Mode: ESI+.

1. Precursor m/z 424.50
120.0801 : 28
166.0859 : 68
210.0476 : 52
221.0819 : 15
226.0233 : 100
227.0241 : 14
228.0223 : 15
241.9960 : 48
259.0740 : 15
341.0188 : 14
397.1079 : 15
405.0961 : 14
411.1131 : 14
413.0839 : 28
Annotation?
Reads as siloxane background ion. This scan alone may not settle the call. Eluted at 334 s.

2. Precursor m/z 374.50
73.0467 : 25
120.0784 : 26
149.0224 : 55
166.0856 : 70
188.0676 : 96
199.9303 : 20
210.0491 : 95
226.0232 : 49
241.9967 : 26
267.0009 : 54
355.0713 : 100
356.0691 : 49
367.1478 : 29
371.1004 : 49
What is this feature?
Reads as siloxane background ion. This scan alone may not settle the call. Eluted at 332 s.

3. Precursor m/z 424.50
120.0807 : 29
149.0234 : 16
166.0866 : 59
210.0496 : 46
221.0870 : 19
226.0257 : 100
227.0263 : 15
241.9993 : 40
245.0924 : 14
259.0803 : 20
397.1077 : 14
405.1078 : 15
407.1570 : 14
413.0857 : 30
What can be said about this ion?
Reads as siloxane background ion. This scan alone may not settle the call. Eluted at 333 s.

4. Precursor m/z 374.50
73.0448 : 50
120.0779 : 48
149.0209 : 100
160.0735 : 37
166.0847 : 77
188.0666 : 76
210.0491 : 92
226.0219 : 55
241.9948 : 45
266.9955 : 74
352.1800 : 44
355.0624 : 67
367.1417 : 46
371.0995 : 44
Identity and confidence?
Reads as siloxane background ion. This scan alone may not settle the call. Eluted at 331 s.

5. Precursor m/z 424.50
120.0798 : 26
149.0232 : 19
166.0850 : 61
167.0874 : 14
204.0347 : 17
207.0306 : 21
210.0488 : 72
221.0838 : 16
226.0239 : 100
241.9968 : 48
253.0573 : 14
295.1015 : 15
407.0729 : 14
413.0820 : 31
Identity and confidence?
Reads as siloxane background ion. This scan alone may not settle the call. Eluted at 336 s.

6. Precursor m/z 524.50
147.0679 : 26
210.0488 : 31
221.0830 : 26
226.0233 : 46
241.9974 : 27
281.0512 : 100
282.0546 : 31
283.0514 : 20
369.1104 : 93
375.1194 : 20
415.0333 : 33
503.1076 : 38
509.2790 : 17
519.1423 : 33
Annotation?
Reads as siloxane background ion. This scan alone may not settle the call. Eluted at 334 s.

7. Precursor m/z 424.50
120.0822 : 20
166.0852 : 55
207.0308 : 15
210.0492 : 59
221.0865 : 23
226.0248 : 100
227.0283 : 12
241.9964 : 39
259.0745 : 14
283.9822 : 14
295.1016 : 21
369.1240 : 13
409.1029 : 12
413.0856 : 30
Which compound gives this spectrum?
Reads as siloxane background ion. This scan alone may not settle the call. Eluted at 336 s.

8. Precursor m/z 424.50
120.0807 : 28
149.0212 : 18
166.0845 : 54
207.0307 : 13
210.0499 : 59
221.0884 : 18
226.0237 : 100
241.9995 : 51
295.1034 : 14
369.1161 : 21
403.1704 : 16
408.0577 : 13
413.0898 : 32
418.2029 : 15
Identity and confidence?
Reads as siloxane background ion. This scan alone may not settle the call. Eluted at 335 s.

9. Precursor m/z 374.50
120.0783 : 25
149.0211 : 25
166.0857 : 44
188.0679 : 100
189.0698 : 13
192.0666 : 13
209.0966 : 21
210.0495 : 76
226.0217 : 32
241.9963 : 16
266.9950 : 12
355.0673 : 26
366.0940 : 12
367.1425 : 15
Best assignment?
Reads as siloxane background ion. This scan alone may not settle the call. Eluted at 335 s.

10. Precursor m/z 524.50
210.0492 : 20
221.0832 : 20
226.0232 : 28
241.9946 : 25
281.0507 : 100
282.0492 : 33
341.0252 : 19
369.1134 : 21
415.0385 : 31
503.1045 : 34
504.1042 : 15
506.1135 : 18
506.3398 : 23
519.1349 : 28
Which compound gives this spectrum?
Reads as siloxane background ion. This scan alone may not settle the call. Eluted at 332 s.

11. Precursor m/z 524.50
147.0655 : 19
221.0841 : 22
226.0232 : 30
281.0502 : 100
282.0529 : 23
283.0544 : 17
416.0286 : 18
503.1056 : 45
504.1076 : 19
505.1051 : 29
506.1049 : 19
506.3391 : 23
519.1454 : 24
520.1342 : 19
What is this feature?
Reads as siloxane background ion. Eluted at 332 s.

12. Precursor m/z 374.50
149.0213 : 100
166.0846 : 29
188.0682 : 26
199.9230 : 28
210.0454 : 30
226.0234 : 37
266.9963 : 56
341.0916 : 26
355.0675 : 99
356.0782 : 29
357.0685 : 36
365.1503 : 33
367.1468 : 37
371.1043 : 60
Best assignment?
Reads as siloxane background ion. This scan alone may not settle the call. Eluted at 331 s.

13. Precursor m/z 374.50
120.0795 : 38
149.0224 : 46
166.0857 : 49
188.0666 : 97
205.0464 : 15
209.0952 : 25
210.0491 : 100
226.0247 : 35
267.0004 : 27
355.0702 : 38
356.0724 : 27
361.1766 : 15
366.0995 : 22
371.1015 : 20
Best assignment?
Reads as siloxane background ion. This scan alone may not settle the call. Eluted at 334 s.

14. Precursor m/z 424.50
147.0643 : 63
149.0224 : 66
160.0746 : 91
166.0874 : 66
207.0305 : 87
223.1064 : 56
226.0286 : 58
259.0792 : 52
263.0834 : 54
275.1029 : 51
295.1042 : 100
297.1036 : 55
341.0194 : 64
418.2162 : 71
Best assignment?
Reads as siloxane background ion. This scan alone may not settle the call. Eluted at 331 s.

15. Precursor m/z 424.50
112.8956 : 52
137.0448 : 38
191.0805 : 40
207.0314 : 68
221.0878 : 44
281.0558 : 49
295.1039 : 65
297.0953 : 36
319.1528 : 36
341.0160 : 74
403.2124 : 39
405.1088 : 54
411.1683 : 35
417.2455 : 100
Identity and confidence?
Reads as siloxane background ion. This scan alone may not settle the call. Eluted at 329 s.

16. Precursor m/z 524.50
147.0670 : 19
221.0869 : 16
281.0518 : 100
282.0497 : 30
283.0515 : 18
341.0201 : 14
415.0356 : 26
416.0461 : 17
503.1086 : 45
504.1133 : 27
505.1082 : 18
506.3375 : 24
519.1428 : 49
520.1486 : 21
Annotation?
Reads as siloxane background ion. This scan alone may not settle the call. Eluted at 329 s.

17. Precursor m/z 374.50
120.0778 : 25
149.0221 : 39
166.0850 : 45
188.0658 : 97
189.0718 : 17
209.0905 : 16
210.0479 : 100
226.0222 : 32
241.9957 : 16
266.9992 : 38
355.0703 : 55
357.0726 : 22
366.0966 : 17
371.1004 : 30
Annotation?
Reads as siloxane background ion. This scan alone may not settle the call. Eluted at 336 s.

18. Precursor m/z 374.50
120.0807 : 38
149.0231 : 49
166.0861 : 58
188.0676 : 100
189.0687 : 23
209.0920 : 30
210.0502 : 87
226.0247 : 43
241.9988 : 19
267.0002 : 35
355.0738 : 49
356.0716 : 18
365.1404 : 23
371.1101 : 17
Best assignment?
Reads as siloxane background ion. This scan alone may not settle the call. Eluted at 333 s.

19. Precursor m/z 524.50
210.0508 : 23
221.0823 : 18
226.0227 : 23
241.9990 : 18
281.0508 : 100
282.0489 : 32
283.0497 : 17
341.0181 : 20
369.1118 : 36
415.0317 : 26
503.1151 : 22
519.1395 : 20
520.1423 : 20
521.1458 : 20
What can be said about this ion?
Reads as siloxane background ion. This scan alone may not settle the call. Eluted at 335 s.

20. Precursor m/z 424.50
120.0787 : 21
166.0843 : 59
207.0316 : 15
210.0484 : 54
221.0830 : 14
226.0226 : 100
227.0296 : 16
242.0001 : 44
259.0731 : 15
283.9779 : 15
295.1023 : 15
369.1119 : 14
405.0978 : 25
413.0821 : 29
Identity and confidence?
Reads as siloxane background ion. This scan alone may not settle the call. Eluted at 334 s.

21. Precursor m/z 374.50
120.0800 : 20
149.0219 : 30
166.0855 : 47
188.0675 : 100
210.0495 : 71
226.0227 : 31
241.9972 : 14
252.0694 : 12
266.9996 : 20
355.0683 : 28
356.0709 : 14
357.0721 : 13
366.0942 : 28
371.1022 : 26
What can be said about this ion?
Reads as siloxane background ion. This scan alone may not settle the call. Eluted at 336 s.

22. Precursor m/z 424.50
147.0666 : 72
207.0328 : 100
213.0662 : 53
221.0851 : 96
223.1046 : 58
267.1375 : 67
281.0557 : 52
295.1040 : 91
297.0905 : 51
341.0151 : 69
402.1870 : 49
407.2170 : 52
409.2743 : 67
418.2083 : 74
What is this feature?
Reads as siloxane background ion. This scan alone may not settle the call. Eluted at 330 s.

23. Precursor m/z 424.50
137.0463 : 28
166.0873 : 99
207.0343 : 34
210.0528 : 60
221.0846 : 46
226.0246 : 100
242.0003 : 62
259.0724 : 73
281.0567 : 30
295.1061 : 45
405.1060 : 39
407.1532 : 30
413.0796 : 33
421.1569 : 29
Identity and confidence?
Reads as siloxane background ion. This scan alone may not settle the call. Eluted at 332 s.

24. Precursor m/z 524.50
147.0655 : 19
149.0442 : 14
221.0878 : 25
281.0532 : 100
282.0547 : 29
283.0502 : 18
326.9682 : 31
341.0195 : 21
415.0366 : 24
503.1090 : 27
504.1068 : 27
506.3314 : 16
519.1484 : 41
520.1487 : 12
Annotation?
Reads as siloxane background ion. This scan alone may not settle the call. Eluted at 330 s.

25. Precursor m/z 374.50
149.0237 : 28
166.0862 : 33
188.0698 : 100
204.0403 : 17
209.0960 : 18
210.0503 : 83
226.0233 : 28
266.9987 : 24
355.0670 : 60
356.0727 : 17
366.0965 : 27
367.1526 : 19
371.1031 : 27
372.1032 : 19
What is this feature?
Reads as siloxane background ion. This scan alone may not settle the call. Eluted at 334 s.

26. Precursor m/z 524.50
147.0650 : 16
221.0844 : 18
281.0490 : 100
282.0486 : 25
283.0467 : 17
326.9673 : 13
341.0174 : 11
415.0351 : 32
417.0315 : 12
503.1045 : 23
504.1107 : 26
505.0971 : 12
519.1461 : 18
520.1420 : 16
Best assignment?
Reads as siloxane background ion. Eluted at 329 s.

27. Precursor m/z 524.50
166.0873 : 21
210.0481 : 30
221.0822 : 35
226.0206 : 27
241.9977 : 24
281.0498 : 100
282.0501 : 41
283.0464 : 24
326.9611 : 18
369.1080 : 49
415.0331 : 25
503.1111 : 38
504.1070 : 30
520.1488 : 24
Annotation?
Reads as siloxane background ion. This scan alone may not settle the call. Eluted at 336 s.

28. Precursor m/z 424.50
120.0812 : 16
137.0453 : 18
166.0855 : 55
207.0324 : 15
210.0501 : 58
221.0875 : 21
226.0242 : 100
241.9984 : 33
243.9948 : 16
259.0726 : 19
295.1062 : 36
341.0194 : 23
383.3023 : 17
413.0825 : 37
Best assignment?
Reads as siloxane background ion. This scan alone may not settle the call. Eluted at 332 s.

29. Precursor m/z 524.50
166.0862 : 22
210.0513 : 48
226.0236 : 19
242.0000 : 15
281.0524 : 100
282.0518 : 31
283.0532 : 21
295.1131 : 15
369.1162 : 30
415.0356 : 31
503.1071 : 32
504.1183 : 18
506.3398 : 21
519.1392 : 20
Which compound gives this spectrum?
Reads as siloxane background ion. This scan alone may not settle the call. Eluted at 333 s.

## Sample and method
Organism: Homo sapiens
Mass spectrometer: TripleTOF 5600+
Material: serum
Method: SWATH positive mode
Clinical group: NASH with hepatocellular carcinoma
Dataset: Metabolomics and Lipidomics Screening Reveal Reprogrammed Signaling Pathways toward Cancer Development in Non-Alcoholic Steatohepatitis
